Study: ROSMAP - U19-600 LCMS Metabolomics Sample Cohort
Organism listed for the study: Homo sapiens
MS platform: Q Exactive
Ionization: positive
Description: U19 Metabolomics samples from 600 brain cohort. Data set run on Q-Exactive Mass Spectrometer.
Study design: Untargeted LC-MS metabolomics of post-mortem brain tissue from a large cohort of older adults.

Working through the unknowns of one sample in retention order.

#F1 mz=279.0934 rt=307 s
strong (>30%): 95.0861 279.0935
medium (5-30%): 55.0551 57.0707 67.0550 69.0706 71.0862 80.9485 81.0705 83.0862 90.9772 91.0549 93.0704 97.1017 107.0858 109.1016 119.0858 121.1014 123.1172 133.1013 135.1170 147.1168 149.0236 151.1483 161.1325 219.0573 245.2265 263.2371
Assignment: Ion formula C18H16OP+; adduct and structure open.

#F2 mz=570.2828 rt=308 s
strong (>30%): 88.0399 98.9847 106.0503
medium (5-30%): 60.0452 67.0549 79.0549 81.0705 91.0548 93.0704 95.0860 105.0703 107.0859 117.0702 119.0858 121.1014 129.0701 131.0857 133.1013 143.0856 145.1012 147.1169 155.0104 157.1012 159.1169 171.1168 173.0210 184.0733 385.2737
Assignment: Tentatively the lipid LPS 22:6 (C28H44NO9P, [M+H]+).
Peak formulas, by exact mass: m/z 184.0733 C5H15NO4P+; m/z 173.0210 C3H10O6P+; m/z 171.1168 C13H15+; m/z 159.1169 C12H15+; m/z 157.1012 C12H13+; m/z 155.0104 C3H8O5P+; m/z 147.1169 C11H15+; m/z 145.1012 C11H13+; m/z 143.0856 C11H11+; m/z 133.1013 C10H13+; m/z 131.0857 C10H11+; m/z 129.0701 C10H9+; m/z 121.1014 C9H13+; m/z 119.0858 C9H11+; m/z 117.0702 C9H9+; m/z 107.0859 C8H11+; m/z 106.0503 C3H8NO3+; m/z 105.0703 C8H9+; m/z 98.9847 H4O4P+; m/z 95.0860 C7H11+; m/z 93.0704 C7H9+; m/z 91.0548 C7H7+; m/z 88.0399 C3H6NO2+; m/z 81.0705 C6H9+; m/z 79.0549 C6H7+; m/z 67.0549 C5H7+; m/z 60.0452 C2H6NO+

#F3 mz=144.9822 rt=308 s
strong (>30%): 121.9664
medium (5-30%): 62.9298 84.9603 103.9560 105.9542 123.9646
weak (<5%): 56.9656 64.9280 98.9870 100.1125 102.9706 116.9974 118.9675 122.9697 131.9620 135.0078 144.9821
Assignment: Likely inorganic or metal-containing ion.

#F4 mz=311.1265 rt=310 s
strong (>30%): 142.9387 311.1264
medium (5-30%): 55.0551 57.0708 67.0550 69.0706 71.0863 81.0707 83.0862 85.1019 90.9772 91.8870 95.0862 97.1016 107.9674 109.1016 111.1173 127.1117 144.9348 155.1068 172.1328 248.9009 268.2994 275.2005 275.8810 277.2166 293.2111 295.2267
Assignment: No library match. No formula scored well. By mass alone: 155.1068 C9H15O2+, 127.1117 C8H15O+, 111.1173 C8H15+, 109.1016 C8H13+, 97.1016 C7H13+, 95.0862 C7H11+, 85.1019 C6H13+, 83.0862 C6H11+.

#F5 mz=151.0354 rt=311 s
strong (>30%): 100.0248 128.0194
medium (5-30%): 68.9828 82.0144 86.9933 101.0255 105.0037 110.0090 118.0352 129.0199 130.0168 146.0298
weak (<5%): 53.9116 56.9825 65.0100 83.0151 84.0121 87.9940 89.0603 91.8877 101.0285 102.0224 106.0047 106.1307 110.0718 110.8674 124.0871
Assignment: Likely magnesium adduct ion: MgC5H7N2O2+.

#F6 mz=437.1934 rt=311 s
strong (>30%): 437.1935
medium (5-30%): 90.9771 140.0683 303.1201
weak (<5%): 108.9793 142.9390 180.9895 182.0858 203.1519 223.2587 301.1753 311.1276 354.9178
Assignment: Ion formula probably C24H30NaO6+. This scan alone may not settle the call.

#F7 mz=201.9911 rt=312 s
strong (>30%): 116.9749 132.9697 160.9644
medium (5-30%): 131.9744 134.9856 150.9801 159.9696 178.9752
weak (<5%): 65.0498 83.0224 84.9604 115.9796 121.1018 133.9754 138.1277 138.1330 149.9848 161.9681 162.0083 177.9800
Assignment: Likely inorganic or metal-containing ion.

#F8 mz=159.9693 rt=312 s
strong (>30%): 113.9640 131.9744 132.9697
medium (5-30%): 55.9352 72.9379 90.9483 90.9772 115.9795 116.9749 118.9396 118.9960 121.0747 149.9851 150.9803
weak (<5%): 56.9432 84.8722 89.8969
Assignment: Likely inorganic or metal-containing ion.

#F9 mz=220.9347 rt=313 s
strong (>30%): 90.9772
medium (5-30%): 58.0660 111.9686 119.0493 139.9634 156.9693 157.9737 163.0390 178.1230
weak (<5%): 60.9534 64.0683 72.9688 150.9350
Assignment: Likely inorganic or metal-containing ion.

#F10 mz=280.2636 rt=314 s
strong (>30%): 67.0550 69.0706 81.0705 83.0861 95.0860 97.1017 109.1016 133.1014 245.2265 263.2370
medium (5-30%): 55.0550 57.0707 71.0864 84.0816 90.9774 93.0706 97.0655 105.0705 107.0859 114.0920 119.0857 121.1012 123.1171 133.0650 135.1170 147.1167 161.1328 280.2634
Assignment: Tentatively the lipid FA 18:2 amide (C18H33NO, [M+H]+).
Peak formulas, by exact mass: m/z 280.2634 C18H34NO+ (precursor); m/z 263.2370 C18H31O+ (loss of NH3); m/z 245.2265 C18H29+ (loss of H2O + NH3); m/z 147.1167 C11H15+; m/z 135.1170 C10H15+; m/z 133.1014 C10H13+; m/z 123.1171 C9H15+; m/z 121.1012 C9H13+; m/z 119.0857 C9H11+; m/z 114.0920 C6H12NO+; m/z 109.1016 C8H13+; m/z 107.0859 C8H11+; m/z 105.0705 C8H9+; m/z 97.1017 C7H13+; m/z 97.0655 C6H9O+; m/z 95.0860 C7H11+; m/z 93.0706 C7H9+; m/z 84.0816 C5H10N+; m/z 83.0861 C6H11+; m/z 81.0705 C6H9+; m/z 71.0864 C5H11+; m/z 69.0706 C5H9+; m/z 67.0550 C5H7+; m/z 57.0707 C4H9+; m/z 55.0550 C4H7+

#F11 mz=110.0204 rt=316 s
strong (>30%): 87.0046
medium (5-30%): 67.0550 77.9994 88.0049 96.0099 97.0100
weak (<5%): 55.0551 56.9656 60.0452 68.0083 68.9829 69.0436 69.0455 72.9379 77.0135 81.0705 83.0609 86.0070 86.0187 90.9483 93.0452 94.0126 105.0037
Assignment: Likely magnesium adduct ion: MgC2H4N3O+.

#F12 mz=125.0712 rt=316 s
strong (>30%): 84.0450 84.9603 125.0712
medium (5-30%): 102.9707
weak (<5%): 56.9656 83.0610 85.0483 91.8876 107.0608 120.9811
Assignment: Ion formula probably C6H9N2O+.

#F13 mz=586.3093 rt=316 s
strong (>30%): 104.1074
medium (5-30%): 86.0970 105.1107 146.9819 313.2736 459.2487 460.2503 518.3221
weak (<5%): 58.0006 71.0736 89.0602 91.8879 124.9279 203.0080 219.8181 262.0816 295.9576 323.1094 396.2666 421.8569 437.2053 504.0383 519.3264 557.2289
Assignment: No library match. No formula scored well. By mass alone: 104.1074 C5H14NO+, 86.0970 C5H12N+.

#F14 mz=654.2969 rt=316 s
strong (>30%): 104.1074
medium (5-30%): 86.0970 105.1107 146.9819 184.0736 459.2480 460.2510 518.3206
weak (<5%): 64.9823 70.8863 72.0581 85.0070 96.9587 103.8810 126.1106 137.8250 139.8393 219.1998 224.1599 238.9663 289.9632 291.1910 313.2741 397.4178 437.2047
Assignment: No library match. No formula scored well. By mass alone: 104.1074 C5H14NO+, 86.0970 C5H12N+.

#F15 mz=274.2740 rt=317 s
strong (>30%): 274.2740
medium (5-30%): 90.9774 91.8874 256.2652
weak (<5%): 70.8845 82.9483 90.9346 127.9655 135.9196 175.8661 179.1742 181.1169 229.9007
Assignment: Ion formula probably C16H36NO2+.

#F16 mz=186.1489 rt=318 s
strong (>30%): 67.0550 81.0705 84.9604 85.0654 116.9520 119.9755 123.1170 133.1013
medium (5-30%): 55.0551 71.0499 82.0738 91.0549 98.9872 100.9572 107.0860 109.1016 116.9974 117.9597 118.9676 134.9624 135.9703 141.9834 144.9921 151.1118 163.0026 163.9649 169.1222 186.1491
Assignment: C10H20NO2+; most likely C10H16O2 as [M+NH4]+. No structure assigned.
Peak formulas, by exact mass: m/z 186.1491 C10H20NO2+ (precursor); m/z 169.1222 C10H17O2+ (loss of NH3); m/z 151.1118 C10H15O+ (loss of H2O + NH3); m/z 133.1013 C10H13+ (loss of 2 H2O + NH3); m/z 123.1170 C9H15+ (loss of CH5NO2); m/z 109.1016 C8H13+ (loss of C2H7NO2); m/z 107.0860 C8H11+ (loss of C2H9NO2); m/z 91.0549 C7H7+ (loss of C3H13NO2); m/z 85.0654 C5H9O+; m/z 81.0705 C6H9+; m/z 71.0499 C4H7O+; m/z 67.0550 C5H7+; m/z 55.0551 C4H7+

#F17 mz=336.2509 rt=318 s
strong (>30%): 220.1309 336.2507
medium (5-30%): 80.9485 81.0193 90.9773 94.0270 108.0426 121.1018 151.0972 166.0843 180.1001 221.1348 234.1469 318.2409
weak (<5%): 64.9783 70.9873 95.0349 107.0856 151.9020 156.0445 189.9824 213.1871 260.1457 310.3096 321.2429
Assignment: C18H35NNaO3+; most likely C18H35NO3 as [M+Na]+. No structure assigned. This scan alone may not settle the call.
Peak formulas, by exact mass: m/z 336.2507 C18H35NNaO3+ (precursor); m/z 318.2409 C18H33NNaO2+ (loss of H2O); m/z 234.1469 C12H21NNaO2+; m/z 220.1309 C11H19NNaO2+; m/z 180.1001 C8H15NNaO2+; m/z 166.0843 C7H13NNaO2+; m/z 121.1018 C9H13+; m/z 108.0426 C4H7NNaO+; m/z 94.0270 C3H5NNaO+

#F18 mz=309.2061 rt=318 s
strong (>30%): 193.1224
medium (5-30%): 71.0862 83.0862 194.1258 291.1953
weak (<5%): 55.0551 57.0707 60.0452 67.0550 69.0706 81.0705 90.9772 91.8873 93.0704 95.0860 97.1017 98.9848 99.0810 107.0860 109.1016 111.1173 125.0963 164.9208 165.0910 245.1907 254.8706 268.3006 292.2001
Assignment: C18H29O4+; most likely C18H28O4 as [M+H]+. No structure assigned.
Peak formulas, by exact mass: m/z 193.1224 C12H17O2+; m/z 83.0862 C6H11+; m/z 71.0862 C5H11+; m/z 69.0706 C5H9+

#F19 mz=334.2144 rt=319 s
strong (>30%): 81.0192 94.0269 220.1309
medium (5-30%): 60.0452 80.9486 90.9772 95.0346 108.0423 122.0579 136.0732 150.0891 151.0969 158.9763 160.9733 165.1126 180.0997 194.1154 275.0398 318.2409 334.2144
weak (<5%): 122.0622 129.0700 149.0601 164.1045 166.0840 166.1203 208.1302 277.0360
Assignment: Ion formula C18H33KNO2+; adduct and structure open. This ion alone may not settle the call. Much of the strong signal is not assigned to this ion.
